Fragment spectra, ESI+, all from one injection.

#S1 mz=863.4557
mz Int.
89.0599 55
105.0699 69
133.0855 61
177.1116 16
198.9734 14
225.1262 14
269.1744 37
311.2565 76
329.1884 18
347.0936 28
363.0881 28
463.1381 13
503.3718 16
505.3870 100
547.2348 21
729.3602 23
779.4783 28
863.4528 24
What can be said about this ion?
Low-mass fragments fit 105.0699 C8H9+, 89.0599 C4H9O2+. Eluted at 19.1 min.

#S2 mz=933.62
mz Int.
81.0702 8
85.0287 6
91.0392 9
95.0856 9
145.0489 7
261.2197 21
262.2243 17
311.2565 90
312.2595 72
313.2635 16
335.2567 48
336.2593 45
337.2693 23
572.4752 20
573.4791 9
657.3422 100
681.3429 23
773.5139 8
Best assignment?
Low-mass fragments fit 95.0856 C7H11+, 91.0392 C3H7O3+, 85.0287 C4H5O2+, 81.0702 C6H9+. Eluted at 19.1 min.

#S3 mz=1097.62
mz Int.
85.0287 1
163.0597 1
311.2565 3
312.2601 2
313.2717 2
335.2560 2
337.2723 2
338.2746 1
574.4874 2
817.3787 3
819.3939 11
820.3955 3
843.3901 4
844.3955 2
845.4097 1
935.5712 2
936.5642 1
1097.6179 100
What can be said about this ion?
Low-mass fragments fit 85.0287 C4H5O2+. Eluted at 19.1 min.

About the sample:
Sample origin: Nostoc punctiforme
Mass spectrometer: Q Exactive
Preparation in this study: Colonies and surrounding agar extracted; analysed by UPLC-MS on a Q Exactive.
This injection: extract: agar surrounding colonies; genotype: wild type; strain: ATCC 29133 (PCC 73102)
Project: Nostoc punctiforme ATCC 29133
Repository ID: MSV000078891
